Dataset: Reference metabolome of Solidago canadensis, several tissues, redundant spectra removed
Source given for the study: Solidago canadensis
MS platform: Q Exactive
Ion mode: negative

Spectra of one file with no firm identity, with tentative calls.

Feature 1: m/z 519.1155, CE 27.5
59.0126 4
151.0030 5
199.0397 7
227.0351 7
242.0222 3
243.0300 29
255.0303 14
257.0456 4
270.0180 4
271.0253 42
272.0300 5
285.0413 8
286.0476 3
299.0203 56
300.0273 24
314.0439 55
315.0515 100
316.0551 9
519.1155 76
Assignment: [M-H]- of C24H24O13; a weak lead is isorhamnetin 3-(6''-acetylgalactoside), COc1cc(-c2oc3cc(O)cc(O)c3c(=O)c2OC2OC(COC(C)=O)C(O)C(O)C2O)ccc1O or something close to it.
Annotated peaks: 199.0397 C12H7O3-; 227.0351 C13H7O4-; 243.0300 C13H7O5-; 257.0456 C14H9O5-; 285.0413 C15H9O6-; 300.0273 C15H8O7-•; 314.0439 C16H10O7-•; 315.0515 C16H11O7-; 519.1155 C24H23O13- precursor
Chance of each structure for C24H24O13 [M-H]-: isorhamnetin 3-(6''-acetylgalactoside), COc1cc(-c2oc3cc(O)cc(O)c3c(=O)c2OC2OC(COC(C)=O)C(O)C(O)C2O)ccc1O (0.20); not listed (0.80)

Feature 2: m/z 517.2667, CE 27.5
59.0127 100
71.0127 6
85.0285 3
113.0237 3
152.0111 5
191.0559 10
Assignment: Ranked ion formulas (unconfirmed): C26H37N4O7- (92% of fragment height).

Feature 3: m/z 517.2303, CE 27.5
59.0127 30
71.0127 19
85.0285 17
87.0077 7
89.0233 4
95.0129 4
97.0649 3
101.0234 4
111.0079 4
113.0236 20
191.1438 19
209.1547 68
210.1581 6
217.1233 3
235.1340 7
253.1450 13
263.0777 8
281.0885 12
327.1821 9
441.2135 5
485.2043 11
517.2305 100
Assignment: Ranked ion formulas (unconfirmed): C25H33N4O8- (91% of fragment height). Losses from the precursor: CH4O to 485.2043.

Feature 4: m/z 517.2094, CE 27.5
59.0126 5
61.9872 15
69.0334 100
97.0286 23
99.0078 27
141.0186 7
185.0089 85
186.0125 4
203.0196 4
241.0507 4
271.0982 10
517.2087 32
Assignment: Ion formula probably C28H29N4O6-.
Annotated peaks: 97.0286 C3H3N3O-•; 185.0089 C7H5O6-; 241.0507 C14H9O4-; 271.0982 C16H15O4-; 517.2087 C28H29N4O6- precursor

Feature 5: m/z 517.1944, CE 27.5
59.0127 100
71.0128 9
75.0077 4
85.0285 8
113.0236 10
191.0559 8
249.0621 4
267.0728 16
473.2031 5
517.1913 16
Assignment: Ranked ion formulas (unconfirmed): C24H29N4O9- (90% of fragment height).

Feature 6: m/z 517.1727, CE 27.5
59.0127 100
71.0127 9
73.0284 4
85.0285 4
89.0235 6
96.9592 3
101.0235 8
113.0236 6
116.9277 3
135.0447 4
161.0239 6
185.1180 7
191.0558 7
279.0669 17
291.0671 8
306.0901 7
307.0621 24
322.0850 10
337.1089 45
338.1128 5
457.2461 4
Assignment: Ranked ion formulas (unconfirmed): C27H25N4O7- (94% of fragment height). Losses from the precursor: C6H12O6 to 337.1089.

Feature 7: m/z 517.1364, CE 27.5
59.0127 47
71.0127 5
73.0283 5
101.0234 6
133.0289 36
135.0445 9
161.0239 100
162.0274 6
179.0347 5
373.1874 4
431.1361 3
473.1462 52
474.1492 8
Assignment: Ranked ion formulas (unconfirmed): C26H21N4O8- (86% of fragment height). Losses from the precursor: CO2 to 473.1462.

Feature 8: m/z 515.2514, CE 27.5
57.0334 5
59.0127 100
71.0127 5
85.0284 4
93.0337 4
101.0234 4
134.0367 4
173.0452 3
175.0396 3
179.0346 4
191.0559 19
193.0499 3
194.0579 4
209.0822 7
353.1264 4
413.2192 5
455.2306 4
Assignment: Ranked ion formulas (unconfirmed): C26H35N4O7- (100% of fragment height).

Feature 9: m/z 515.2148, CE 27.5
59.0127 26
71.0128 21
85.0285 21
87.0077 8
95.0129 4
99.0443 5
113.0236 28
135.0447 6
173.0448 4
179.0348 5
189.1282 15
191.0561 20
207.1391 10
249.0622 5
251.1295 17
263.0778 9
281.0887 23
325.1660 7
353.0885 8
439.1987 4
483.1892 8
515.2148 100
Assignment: Ion formula C24H35O12-; adduct and structure open.
Annotated peaks: 135.0447 C8H7O2-; 179.0348 C9H7O4-; 189.1282 C13H17O-; 191.0561 C7H11O6-; 207.1391 C13H19O2-; 249.0622 C9H13O8-; 251.1295 C14H19O4-; 263.0778 C10H15O8-; 281.0887 C10H17O9-; 325.1660 C17H25O6-; 353.0885 C16H17O9-; 439.1987 C22H31O9- (loss of C2H4O3); 483.1892 C23H31O11- (loss of CH4O); 515.2148 C24H35O12- precursor

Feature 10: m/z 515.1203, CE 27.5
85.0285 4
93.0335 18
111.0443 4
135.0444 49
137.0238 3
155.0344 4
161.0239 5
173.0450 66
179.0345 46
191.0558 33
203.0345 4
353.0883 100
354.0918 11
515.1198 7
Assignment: Ion formula probably C25H23O12-. The call may need more than this one scan.
Annotated peaks: 155.0344 C7H7O4-; 161.0239 C9H5O3-; 173.0450 C7H9O5-; 179.0345 C9H7O4-; 191.0558 C7H11O6-; 353.0883 C16H17O9-; 515.1198 C25H23O12- precursor
Chance of each structure for C25H24O12 [M-H]-: 3,4-di-O-caffeoylquinic acid, O=C(C=Cc1ccc(O)c(O)c1)OC1CC(O)(C(=O)O)CC(O)C1OC(=O)C=Cc1ccc(O)c(O)c1 (0.50); Isochlorogenic acid A, O=C(C=Cc1ccc(O)c(O)c1)OC1CC(O)(C(=O)O)CC(OC(=O)C=Cc2ccc(O)c(O)c2)C1O (0.03); not listed (0.47)

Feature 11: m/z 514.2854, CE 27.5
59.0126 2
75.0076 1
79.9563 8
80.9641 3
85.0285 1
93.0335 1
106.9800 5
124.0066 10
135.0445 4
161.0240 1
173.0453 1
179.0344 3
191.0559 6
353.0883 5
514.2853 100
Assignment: Ion formula C26H44NO7S-; adduct and structure open.

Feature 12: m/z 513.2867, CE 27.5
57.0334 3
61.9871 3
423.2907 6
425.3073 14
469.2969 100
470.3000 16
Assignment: Ion formula probably C30H41O7-.
Annotated peaks: 423.2907 C28H39O3- (loss of C2H2O4); 425.3073 C28H41O3- (loss of C2O4); 469.2969 C29H41O5- (loss of CO2)

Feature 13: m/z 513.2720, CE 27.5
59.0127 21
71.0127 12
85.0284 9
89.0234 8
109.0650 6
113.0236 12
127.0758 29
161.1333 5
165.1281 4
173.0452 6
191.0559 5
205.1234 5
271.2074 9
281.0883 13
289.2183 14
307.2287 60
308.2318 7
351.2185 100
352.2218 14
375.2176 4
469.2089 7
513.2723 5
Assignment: Ion C26H41O10-, likely [M-H]- of C26H42O10; structure open.
Annotated peaks: 127.0758 C7H11O2-; 161.1333 C12H17-; 165.1281 C11H17O-; 173.0452 C7H9O5-; 191.0559 C7H11O6-; 205.1234 C13H17O2-; 271.2074 C19H27O-; 281.0883 C10H17O9-; 289.2183 C19H29O2-; 307.2287 C19H31O3-; 351.2185 C20H31O5-; 375.2176 C22H31O5-; 469.2089 C23H33O10- (loss of C3H8); 513.2723 C26H41O10- precursor

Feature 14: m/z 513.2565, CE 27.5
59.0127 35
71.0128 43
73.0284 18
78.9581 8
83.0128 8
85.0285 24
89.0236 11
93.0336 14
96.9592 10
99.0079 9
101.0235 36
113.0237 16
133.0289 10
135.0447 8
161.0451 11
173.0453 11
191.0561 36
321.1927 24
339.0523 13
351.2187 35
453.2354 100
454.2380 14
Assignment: Ranked ion formulas (unconfirmed): C23H37N4O9- (88% of fragment height). Losses from the precursor: C2H4O2 to 453.2354.

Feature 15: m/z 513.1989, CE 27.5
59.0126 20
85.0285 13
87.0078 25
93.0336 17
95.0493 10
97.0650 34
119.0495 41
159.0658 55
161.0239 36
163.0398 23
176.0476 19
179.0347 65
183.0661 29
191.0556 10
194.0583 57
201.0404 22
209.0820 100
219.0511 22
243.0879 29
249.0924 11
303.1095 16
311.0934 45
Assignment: Ranked ion formulas (unconfirmed): C25H29N4O8- (96% of fragment height).

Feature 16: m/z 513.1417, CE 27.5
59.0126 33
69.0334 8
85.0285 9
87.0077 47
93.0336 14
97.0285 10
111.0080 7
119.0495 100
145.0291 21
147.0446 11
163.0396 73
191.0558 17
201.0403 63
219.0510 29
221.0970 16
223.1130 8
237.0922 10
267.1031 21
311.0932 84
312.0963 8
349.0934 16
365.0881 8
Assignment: Ion formula C26H25O11-; adduct and structure open.
Annotated peaks: 145.0291 C9H5O2-; 147.0446 C9H7O2-; 163.0396 C9H7O3-; 191.0558 C7H11O6-; 201.0403 C8H9O6-; 219.0510 C8H11O7-; 221.0970 C16H13O-; 223.1130 C16H15O-; 237.0922 C16H13O2-; 267.1031 C17H15O3-; 311.0932 C18H15O5-; 349.0934 C17H17O8-; 365.0881 C17H17O9-

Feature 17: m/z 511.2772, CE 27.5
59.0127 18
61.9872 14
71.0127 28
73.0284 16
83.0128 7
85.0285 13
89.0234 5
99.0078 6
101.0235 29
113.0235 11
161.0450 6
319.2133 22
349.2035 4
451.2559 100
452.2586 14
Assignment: Ranked ion formulas (unconfirmed): C24H39N4O8- (89% of fragment height). Losses from the precursor: C2H4O2 to 451.2559.

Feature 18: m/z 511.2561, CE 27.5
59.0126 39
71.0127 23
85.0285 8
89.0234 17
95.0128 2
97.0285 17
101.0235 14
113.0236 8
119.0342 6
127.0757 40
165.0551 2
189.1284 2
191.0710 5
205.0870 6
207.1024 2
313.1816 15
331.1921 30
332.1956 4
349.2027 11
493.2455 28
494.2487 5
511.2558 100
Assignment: Ranked ion formulas (unconfirmed): C27H35N4O6- (97% of fragment height). Losses from the precursor: H2O to 493.2455, C6H10O5 to 349.2027, C6H12O6 to 331.1921.

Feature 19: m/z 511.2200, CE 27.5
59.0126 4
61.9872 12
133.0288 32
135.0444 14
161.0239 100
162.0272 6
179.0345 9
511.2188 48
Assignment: Ranked ion formulas (unconfirmed): C26H31N4O7- (81% of fragment height).

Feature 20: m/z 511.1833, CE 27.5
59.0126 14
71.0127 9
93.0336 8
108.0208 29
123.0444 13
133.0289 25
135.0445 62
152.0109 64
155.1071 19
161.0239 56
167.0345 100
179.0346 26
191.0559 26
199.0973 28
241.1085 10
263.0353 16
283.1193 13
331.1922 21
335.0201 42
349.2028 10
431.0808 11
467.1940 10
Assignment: Ranked ion formulas (unconfirmed): C25H27N4O8- (94% of fragment height). Fragments with one fitting formula: 108.0208 C4H2N3O-.

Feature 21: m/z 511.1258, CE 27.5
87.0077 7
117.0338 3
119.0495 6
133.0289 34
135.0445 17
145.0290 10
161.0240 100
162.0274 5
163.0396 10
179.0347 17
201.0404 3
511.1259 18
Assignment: Ranked ion formulas (unconfirmed): C27H19N4O7- (91% of fragment height).

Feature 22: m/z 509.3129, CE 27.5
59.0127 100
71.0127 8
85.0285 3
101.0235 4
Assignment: Ranked ion formulas (unconfirmed): C29H41N4O4- (91% of fragment height).
